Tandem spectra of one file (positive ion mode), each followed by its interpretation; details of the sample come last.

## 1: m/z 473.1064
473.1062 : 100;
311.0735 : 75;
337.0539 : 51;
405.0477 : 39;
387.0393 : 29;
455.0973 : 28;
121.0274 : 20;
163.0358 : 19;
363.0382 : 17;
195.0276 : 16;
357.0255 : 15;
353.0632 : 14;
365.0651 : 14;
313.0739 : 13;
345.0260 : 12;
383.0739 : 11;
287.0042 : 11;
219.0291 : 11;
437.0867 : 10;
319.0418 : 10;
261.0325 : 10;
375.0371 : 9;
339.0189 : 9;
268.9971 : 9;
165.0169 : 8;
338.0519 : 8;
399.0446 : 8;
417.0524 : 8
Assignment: Main product ions: 365.0651 C20H13O7+, 353.0632 C17H14NaO7+, 311.0735 C12H16NaO8+, 163.0358 C7H8NaO3+. Best ion formula, uncertain: C21H22NaO11+. Elutes at 3.3 min.

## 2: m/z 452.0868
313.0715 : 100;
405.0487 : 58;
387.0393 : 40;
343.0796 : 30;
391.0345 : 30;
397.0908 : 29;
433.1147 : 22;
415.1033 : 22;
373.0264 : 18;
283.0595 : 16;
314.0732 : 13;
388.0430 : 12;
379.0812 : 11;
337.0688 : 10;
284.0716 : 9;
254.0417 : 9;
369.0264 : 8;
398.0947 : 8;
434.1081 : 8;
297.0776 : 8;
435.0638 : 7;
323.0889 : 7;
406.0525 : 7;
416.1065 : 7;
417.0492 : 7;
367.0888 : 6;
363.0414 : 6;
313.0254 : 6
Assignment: Candidate ion formulas, none certain: C20H23ClN3O3S2+, score 0.17. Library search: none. Elutes at 3.7 min.

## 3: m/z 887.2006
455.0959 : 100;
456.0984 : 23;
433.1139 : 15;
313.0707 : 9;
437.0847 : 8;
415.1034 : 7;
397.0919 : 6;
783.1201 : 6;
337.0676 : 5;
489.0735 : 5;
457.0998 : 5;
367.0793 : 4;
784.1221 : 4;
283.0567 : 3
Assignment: Assigned ions: 437.0847 C21H18NaO9+, 433.1139 C21H21O10+, 415.1034 C21H19O9+, 313.0707 C17H13O6+. Best ion formula, uncertain: C42H40NaO20+. Estimated probability 0.80. Elutes at 3.8 min.

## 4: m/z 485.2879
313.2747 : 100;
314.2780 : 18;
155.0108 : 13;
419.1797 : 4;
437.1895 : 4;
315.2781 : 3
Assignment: Fragments: 313.2747 C19H37O3+, 155.0108 C3H8O5P+. Likely the lipid LPG 16:0 (C22H45O9P, [M+H]+). Estimated probability 0.89. Elutes at 7.2 min.

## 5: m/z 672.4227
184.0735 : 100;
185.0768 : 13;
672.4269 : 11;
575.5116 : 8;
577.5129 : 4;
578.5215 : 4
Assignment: Best ion formula, uncertain: C35H63NO9P+. Estimated probability 0.64. Elutes at 7.4 min.

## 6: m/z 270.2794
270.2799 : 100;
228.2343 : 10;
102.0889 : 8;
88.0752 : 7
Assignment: Ion C17H36NO+, likely [M+H]+ of C17H35NO; structure open. Elutes at 8.6 min.

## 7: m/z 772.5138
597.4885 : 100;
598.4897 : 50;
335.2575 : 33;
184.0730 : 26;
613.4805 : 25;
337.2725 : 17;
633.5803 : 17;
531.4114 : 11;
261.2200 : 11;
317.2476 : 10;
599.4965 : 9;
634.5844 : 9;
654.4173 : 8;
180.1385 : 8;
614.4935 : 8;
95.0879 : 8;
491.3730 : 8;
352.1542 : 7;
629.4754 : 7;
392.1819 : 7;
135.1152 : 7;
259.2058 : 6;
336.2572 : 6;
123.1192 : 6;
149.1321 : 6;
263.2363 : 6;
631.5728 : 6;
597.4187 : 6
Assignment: Main product ions: 597.4885 C39H65O4+, 337.2725 C21H37O3+, 335.2575 C21H35O3+, 184.0730 C5H15NO4P+. Likely the lipid PS 35:3 (C41H74NO10P, [M+H]+). Estimated probability 0.83. Elutes at 9.2 min.

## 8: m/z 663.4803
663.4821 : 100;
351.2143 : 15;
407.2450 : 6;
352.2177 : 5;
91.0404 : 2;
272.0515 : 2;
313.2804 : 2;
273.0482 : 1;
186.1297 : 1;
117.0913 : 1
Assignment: Peaks explained: 351.2143 C18H32NaO5+, 117.0913 C6H13O2+. Ion C37H68NaO8+, likely [M+Na]+ of C37H68O8; structure open. Elutes at 9.3 min.

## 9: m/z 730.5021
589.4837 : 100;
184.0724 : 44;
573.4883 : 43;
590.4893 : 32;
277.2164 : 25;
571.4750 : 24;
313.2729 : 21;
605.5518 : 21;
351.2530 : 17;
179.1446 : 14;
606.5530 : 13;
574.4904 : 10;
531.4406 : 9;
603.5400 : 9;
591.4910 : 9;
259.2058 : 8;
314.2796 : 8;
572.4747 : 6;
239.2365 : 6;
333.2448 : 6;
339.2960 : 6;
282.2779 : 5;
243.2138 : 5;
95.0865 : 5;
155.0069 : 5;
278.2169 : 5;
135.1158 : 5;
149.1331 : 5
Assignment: Losses from the precursor: C2H8NO4P to 589.4837. Assigned ions: 589.4837 C37H65O5+, 573.4883 C37H65O4+, 351.2530 C21H35O4+, 313.2729 C19H37O3+, 277.2164 C18H29O2+, 184.0724 C5H15NO4P+. Best ion formula, uncertain: C39H73NO9P+. Estimated probability 0.86. Elutes at 9.6 min.

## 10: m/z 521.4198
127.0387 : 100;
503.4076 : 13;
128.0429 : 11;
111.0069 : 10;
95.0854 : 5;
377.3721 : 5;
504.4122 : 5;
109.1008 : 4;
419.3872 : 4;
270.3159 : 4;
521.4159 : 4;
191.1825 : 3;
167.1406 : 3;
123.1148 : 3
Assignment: Losses from the precursor: H2O to 503.4076. Peaks explained: 503.4076 C32H55O4+, 127.0387 C6H7O3+, 111.0069 C5H3O3+, 95.0854 C7H11+. Best ion formula, uncertain: C32H57O5+. Estimated probability 0.69. Elutes at 9.8 min.

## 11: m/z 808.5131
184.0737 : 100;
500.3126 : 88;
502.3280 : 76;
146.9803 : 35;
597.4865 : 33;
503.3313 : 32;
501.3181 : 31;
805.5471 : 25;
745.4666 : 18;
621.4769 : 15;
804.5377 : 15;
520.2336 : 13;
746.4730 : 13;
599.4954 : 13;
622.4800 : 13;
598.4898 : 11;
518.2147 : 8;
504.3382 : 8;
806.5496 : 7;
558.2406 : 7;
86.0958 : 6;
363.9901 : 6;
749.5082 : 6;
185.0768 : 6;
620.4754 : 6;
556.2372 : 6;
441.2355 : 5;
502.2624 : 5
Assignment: Peaks explained: 500.3126 C26H47NO6P+, 184.0737 C5H15NO4P+. A weak lead: PC 36:7;O2, C44H74NO10P, [M+H]+. Estimated probability 0.55. Elutes at 10.6 min.

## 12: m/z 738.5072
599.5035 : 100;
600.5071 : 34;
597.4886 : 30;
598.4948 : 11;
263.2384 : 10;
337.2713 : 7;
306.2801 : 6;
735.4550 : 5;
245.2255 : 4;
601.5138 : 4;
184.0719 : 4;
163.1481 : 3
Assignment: Losses from the precursor: C2H8NO4P to 597.4886. Fragment formulas: 599.5035 C39H67O4+, 597.4886 C39H65O4+, 306.2801 C20H36NO+. Ion C41H73NO8P+, likely [M+H]+ of C41H72NO8P; structure open. Estimated probability 0.83. Elutes at 10.7 min.
Chance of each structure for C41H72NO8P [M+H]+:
- 0.23 CCCCCC=CCC=CCCCCCCCC(=O)OCC(COP(=O)(O)NCC=O)OC(=O)CCCCCCCC=CCC=CCCCCC
- 0.03 CCCCCC=CCC=CCCCCCCCC(=O)OCC(COP(=O)(O)OCC=N)OC(=O)CCCCCCCC=CCC=CCCCCC (in silico)
- 0.74 not listed

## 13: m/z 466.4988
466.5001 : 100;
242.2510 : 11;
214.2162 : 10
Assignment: Ion formula C31H64NO+; adduct and structure open. Elutes at 12.6 min.

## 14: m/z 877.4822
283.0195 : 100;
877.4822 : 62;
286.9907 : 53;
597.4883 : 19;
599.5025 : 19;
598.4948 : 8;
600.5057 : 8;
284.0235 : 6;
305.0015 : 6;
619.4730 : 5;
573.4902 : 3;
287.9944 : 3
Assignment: Assigned ions: 619.4730 C41H63O4+, 597.4883 C39H65O4+, 283.0195 C6H13NaO9P+. A weak lead: PI 36:6, C45H75O13P, [M+Na]+. Estimated probability 0.54. Elutes at 13.2 min.

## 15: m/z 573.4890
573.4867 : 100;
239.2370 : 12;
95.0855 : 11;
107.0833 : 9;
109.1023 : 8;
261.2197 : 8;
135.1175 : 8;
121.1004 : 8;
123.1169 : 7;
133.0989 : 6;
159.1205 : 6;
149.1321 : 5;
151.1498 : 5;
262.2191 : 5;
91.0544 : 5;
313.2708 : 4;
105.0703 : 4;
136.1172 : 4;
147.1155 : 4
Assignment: Main product ions: 239.2370 C16H31O+, 95.0855 C7H11+. Best ion formula, uncertain: C37H65O4+. Estimated probability 0.82. Elutes at 13.2 min.

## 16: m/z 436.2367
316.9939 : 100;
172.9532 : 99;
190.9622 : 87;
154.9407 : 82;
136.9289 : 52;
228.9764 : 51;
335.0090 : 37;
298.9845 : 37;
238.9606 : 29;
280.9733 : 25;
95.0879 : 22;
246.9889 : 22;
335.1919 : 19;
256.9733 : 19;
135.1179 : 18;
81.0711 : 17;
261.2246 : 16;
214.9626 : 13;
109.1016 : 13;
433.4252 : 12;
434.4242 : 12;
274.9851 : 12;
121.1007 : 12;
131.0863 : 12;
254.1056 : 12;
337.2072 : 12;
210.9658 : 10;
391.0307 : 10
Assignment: Low-mass fragments fit 121.1007 C9H13+, 109.1016 C8H13+. Formula: undetermined. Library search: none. Elutes at 13.2 min.

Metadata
Source given for the study: food metagenome
Mass spectrometer: maXis
Study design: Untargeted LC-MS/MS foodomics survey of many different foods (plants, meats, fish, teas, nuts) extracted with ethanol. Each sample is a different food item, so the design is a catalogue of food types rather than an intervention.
Sample: food type: Mung_beans_fat_not_added_in_cooking; setting: food; extract: ethanol; method: C18 RP-UHPLC, positive mode, Bruker maXis Impact; material: mung bean
Project: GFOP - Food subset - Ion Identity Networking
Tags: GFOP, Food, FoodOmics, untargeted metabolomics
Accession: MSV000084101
